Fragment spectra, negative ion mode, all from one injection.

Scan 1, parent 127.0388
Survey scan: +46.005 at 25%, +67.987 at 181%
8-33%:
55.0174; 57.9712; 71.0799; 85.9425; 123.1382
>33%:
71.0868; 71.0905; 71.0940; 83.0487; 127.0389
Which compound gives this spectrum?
Precursor loses CO2 to 83.0487. No confident formula. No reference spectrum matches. Elutes at 36.3 min. CE 21.5.

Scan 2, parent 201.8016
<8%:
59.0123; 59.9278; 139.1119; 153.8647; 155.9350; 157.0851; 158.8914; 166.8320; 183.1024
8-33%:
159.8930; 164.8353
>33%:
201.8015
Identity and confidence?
Reads as inorganic or metal-containing ion. The spectrum may be mixed. Elutes at 29.9 min. CE 21.5.

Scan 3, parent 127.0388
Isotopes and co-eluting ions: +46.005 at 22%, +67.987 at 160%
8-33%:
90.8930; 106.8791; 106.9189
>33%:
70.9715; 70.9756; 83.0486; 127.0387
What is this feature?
Precursor loses CO2 to 83.0486, C4H8 to 70.9756. No confident formula. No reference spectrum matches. Elutes at 32.3 min. CE 21.5.

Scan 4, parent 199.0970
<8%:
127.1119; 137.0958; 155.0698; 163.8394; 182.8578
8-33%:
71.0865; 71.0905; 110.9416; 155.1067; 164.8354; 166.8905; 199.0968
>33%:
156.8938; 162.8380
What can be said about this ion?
No confident formula. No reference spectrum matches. The spectrum may be mixed. Elutes at 34.7 min. CE 21.5.

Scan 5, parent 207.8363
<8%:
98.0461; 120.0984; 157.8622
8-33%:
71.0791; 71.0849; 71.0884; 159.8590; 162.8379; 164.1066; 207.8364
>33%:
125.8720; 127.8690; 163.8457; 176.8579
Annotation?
Reads as inorganic or metal-containing ion. The spectrum may be mixed. Elutes at 31.1 min. CE 21.5.

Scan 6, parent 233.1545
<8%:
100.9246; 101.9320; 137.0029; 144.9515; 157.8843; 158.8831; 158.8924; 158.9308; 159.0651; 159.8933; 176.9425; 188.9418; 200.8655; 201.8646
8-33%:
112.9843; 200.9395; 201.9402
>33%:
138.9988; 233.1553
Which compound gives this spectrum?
Tentative composition C15H21O2-. This ion alone may not settle the call. The spectrum may be mixed. Elutes at 32.8 min. CE 21.5.

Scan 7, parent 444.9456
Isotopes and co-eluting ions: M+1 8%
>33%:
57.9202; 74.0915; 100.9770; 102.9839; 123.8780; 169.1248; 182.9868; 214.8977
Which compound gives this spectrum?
Reads as inorganic or metal-containing ion. Elutes at 39.8 min. CE 21.5.

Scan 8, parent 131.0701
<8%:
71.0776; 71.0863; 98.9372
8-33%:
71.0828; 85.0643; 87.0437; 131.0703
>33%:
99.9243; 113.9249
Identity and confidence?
No confident formula. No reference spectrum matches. The spectrum may be mixed. Elutes at 41.0 min. CE 21.5.

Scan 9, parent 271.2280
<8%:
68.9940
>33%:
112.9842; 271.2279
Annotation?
Tentative composition C16H31O3-. The spectrum may be mixed. Elutes at 34.5 min. CE 21.5.

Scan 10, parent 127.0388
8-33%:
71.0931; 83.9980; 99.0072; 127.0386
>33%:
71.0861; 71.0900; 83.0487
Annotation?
Precursor loses CO2 to 83.0487. No confident formula. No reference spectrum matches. The spectrum may be mixed. Elutes at 37.2 min. CE 21.5.

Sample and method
Organism: Solanum lycopersicum
MS platform: Thermo Q Exactive Plus Orbitrap
Sample metadata: extract: isopropanol/chloroform/methanol lipid extraction; method: C30 reversed phase, negative mode; material: roots; strain: Moneymaker; treatment: control (no waterlogging)
Project: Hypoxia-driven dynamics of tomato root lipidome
